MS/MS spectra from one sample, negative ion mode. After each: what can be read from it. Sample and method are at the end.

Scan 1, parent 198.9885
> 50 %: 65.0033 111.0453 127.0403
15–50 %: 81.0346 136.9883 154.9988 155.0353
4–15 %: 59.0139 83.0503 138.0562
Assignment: Likely formula C7H4O7 ([M-H]-, ion C7H3O7-). Much of the strong signal is not assigned to this ion. Collision energy 27.5.

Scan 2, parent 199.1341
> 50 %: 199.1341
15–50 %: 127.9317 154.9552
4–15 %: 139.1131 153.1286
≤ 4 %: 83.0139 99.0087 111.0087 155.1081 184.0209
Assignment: Ion formula C11H19O3-; adduct and structure open. Collision energy 27.5.

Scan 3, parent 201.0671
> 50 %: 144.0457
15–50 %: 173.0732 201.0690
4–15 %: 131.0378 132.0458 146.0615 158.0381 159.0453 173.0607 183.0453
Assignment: Neutral losses: CO to 173.0732. Tentative formulas, best first: C11H9N2O2-, score 0.73. If right, neutral C11H10N2O2, [M-H]-. Assuming C11H9N2O2-: main product ions: 173.0732 C10H9N2O-, 159.0453 C10H7O2-, 146.0615 C9H8NO-, 144.0457 C9H6NO-, 132.0458 C8H6NO-. Collision energy 27.5.

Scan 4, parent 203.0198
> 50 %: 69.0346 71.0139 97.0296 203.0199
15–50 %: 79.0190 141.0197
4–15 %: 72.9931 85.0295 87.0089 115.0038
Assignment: Tentatively Daucic acid, O=C(O)C1=CC(O)C(O)C(C(=O)O)O1 (C7H8O7, [M-H]-). Estimated probability 0.62. Collision energy 27.5.
Annotated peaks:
69.0346 C4H5O-
71.0139 C3H3O2-
72.9931 C2HO3-
79.0190 C5H3O-
85.0295 C4H5O2-
87.0089 C3H3O3-
97.0296 C5H5O2-
115.0038 C4H3O4-
141.0197 C6H5O4-
203.0199 precursor
Ranked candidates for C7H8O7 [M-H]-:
Daucic acid, O=C(O)C1=CC(O)C(O)C(C(=O)O)O1 0.62
O=C(O)CC(O)C1OC(=O)C(O)=C1O 0.04
something else 0.34

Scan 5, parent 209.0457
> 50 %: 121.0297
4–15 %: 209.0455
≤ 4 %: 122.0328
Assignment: Tentatively 4-[(2-hydroxyethoxy)carbonyl]benzoic acid, O=C(O)c1ccc(C(=O)OCCO)cc1 (C10H10O5, [M-H]-). Class: Benzene and substituted derivatives. Estimated probability 0.51. Collision energy 27.5.
Annotated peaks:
121.0297 C7H5O2-
209.0455 precursor
Ranked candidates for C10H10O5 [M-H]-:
4-[(2-hydroxyethoxy)carbonyl]benzoic acid, O=C(O)c1ccc(C(=O)OCCO)cc1 0.51
something else 0.49

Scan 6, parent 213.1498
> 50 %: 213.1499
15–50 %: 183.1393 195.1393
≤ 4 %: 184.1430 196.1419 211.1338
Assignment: Likely formula C12H22O3 ([M-H]-, ion C12H21O3-). Estimated probability 1.00. Collision energy 27.5.
Annotated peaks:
183.1393 C11H19O2-
195.1393 C12H19O2-
213.1499 precursor

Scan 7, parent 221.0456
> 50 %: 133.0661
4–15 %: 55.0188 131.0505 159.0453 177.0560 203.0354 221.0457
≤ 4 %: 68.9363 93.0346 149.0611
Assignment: Likely 2-Succinylbenzoate, O=C(O)CCC(=O)c1ccccc1C(=O)O (C11H10O5, [M-H]-). Class: Organooxygen compounds. Estimated probability 0.73. Collision energy 27.5.
Annotated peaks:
55.0188 C3H3O-
131.0505 C9H7O-
133.0661 C9H9O-
159.0453 C10H7O2-
177.0560 C10H9O3-
203.0354 C11H7O4-
221.0457 precursor
Ranked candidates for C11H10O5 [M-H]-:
2-Succinylbenzoate, O=C(O)CCC(=O)c1ccccc1C(=O)O 0.73
something else 0.27

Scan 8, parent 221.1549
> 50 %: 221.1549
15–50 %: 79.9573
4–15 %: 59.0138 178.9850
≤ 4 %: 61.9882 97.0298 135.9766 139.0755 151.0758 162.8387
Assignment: Ion formula C14H21O2-; adduct and structure open. Collision energy 27.5.

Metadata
Study organism: Persicaria chinensis
Mass spectrometer: Q Exactive
Title: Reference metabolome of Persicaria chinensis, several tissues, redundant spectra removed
